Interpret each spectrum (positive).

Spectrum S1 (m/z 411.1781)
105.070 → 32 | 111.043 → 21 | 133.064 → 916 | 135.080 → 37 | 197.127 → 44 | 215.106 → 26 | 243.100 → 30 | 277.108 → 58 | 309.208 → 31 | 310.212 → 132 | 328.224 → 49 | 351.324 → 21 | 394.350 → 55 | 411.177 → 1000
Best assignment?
Tentative composition C24H27O6+. Retention time: 2.7 min.
Assigned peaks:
133.064 C9H9O+
135.080 C9H11O+
277.108 C15H17O5+
411.177 precursor
Chance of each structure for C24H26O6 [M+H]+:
CCc1ccc(C(=O)OC2COC3C(OC(=O)c4ccc(CC)cc4)COC23)cc1, p=5%
Cc1cc(C)cc(C(=O)OC2COC3C2OC2OC(c4cc(C)cc(C)c4)OC23)c1 (in silico), p=4%
Cc1cc(C)cc(C(=O)OC2COC3C(OC(=O)c4cc(C)cc(C)c4)COC23)c1 (in silico), p=3%
not listed, p=88%

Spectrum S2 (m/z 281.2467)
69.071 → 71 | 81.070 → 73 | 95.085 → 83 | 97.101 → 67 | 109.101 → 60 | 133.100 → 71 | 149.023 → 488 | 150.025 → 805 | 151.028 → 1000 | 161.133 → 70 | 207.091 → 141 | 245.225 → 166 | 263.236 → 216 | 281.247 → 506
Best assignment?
Tentative composition C18H33O2+. A better scan would help confirm this. Some main peaks are unassigned, so the spectrum may be mixed. Retention time: 2.9 min.

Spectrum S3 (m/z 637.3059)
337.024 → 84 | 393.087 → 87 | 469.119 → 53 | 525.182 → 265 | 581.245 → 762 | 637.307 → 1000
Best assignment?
Tentative composition C33H51O8P2+. Another ion of the same compound would help confirm this. Retention time: 2.8 min.
Assigned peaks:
393.087 C15H23O8P2+
469.119 C21H27O8P2+
525.182 C25H35O8P2+
581.245 C29H43O8P2+
637.307 precursor

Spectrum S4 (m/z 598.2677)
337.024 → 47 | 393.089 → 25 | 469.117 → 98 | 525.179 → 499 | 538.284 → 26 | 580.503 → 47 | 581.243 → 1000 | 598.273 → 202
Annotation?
No annotation. Retention time: 2.6 min.

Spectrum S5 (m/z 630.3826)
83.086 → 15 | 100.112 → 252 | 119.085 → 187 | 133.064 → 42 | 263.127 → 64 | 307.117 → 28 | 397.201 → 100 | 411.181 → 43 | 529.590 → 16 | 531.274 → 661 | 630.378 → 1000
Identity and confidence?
By mass alone: 119.085 C9H11+, 100.112 C6H14N+. Tentative formulas, best first: C39H52NO6+ (94% of fragment height). Retention time: 2.9 min.

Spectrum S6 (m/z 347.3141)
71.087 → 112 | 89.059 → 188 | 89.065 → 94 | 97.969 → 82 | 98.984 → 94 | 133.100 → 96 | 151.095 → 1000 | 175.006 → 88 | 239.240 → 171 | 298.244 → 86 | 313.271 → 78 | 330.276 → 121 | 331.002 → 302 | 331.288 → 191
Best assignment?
Tentative composition C20H43O4+. Retention time: 2.8 min.
Assigned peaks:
71.087 C5H11+
133.100 C10H13+
151.095 C6H15O4+
313.271 C19H37O3+
Chance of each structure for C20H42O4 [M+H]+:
2-[2-(2-tetradecoxyethoxy)ethoxy]ethanol, CCCCCCCCCCCCCCOCCOCCOCCO, p=43%
not listed, p=57%

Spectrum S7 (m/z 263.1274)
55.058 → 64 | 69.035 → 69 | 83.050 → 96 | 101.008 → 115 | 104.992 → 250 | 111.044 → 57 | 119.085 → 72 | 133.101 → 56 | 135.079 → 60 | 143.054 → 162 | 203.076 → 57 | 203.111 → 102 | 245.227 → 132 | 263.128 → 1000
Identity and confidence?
Tentative composition C15H19O4+. A better scan would help confirm this. Retention time: 2.9 min.

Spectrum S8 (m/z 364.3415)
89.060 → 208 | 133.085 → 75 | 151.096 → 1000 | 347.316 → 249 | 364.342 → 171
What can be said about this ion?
Likely 2-[2-(2-tetradecoxyethoxy)ethoxy]ethanol, CCCCCCCCCCCCCCOCCOCCOCCO or a close isomer (C20H42O4, [M+NH4]+). Class: Organooxygen compounds. Retention time: 2.7 min.
Assigned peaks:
151.096 C6H15O4+
347.316 C20H43O4+
364.342 precursor
Chance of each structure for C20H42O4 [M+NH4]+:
2-[2-(2-tetradecoxyethoxy)ethoxy]ethanol, CCCCCCCCCCCCCCOCCOCCOCCO, p=72%
not listed, p=28%

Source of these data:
Source: Homo sapiens
Preparation in this study: Serum lipid extraction.
Material: serum
Clinical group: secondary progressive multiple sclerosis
Method: LC-QTOF positive mode
Title: Metabolomics Workbench ST000688 - GNPS - Biomarkers for different types of Multiple Scelerosis (MS) (BMS vs SPMS lipidomics)
